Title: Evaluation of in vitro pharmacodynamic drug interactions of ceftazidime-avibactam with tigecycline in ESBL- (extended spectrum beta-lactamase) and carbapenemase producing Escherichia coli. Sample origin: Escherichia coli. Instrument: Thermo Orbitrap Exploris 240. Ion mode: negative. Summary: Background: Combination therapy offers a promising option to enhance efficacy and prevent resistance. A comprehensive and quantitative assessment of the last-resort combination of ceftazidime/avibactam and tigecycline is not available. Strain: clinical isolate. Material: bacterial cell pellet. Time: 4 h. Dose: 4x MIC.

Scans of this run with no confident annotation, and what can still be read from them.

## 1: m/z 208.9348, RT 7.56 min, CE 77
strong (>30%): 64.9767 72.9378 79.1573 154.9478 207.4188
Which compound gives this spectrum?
Tentative composition C5H3Cl2N2OS-. A better scan would help confirm this. Some main peaks are unassigned, so the spectrum may be mixed.

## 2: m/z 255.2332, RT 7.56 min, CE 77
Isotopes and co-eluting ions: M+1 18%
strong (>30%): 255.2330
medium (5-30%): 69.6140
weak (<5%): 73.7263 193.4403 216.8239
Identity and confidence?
Tentative composition C16H31O2-. A better scan would help confirm this.

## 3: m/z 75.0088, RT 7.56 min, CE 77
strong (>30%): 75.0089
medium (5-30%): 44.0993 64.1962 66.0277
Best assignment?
Composition C2H3O3-; not identified further. May be an in-source fragment.

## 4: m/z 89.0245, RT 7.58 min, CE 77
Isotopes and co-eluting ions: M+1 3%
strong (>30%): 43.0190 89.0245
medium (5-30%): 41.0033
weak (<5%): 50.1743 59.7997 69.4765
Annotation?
Composition C3H5O3-; not identified further. Confidence 1.00.
Annotated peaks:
89.0245 C3H5O3- precursor
43.0190 C2H3O-
41.0033 C2HO-

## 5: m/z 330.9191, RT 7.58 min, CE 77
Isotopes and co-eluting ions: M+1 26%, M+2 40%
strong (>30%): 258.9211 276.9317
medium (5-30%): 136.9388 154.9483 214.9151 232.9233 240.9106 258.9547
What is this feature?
Reads as inorganic or metal-containing ion. Confidence 0.80.

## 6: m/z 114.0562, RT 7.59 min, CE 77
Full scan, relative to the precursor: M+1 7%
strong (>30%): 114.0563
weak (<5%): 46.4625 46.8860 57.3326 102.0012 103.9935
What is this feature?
Composition C5H8NO2-; not identified further. A better scan would help confirm this.

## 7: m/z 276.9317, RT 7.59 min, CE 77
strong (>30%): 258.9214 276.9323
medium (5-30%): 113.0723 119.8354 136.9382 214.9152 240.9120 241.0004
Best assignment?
Neutral losses: H2O to 258.9214. The spectrum may be mixed.

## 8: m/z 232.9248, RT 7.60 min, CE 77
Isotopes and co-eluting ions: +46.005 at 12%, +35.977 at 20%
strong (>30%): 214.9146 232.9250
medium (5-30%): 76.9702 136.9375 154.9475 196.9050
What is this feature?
Reads as inorganic or metal-containing ion. Confidence 0.80.

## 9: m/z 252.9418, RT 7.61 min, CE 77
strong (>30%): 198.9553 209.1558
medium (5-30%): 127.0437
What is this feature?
Reads as inorganic or metal-containing ion. A better scan would help confirm this. Confidence 0.78.

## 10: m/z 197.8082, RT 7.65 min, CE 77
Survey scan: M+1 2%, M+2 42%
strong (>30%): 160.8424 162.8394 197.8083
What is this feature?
Reads as inorganic or metal-containing ion. Confidence 0.65.

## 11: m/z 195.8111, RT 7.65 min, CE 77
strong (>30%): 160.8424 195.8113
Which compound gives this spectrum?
Reads as inorganic or metal-containing ion. Confidence 0.65.

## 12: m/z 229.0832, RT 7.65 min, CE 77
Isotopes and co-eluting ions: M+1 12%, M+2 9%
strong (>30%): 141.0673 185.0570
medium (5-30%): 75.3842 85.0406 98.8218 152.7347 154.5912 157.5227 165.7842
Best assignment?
Likely CC(O)C(NC(=O)C1CCC(=O)N1)C(=O)O or a close isomer (C9H14N2O5, [M-H]-). Likely class: Carboxylic acids and derivatives. Confidence 0.71.
Chance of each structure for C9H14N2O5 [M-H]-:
CC(O)C(NC(=O)C1CCC(=O)N1)C(=O)O 0.71
other 0.29
Annotated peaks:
185.0570 C7H9N2O4-
141.0673 C6H9N2O2-
85.0406 C3H5N2O-

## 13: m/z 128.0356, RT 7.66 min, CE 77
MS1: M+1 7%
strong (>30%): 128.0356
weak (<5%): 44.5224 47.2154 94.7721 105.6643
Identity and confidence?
Composition C5H6NO3-; not identified further. A better scan would help confirm this.

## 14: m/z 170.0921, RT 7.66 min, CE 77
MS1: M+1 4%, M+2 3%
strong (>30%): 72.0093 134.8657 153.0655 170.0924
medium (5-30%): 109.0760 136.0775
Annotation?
Neutral losses: NH3 to 153.0655.

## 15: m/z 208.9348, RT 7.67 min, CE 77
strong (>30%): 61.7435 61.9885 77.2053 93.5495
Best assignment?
Tentative composition C5H3Cl2N2OS-. A better scan would help confirm this. Some main peaks are unassigned, so the spectrum may be mixed.

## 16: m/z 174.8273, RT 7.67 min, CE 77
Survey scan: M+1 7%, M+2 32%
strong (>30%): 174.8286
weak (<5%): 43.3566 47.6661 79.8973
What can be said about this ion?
Reads as inorganic or metal-containing ion. A better scan would help confirm this. Confidence 0.78.

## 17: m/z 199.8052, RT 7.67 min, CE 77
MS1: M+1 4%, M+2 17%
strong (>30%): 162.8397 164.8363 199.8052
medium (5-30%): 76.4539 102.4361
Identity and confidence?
Reads as inorganic or metal-containing ion. A better scan would help confirm this. Confidence 0.78.

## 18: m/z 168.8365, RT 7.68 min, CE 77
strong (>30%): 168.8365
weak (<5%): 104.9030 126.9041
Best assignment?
Reads as inorganic or metal-containing ion. A better scan would help confirm this. Confidence 0.75.

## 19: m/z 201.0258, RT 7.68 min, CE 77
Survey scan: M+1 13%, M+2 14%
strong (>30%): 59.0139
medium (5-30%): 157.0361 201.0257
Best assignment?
Formula candidates: C5H13O4S2- (55% of fragment height).
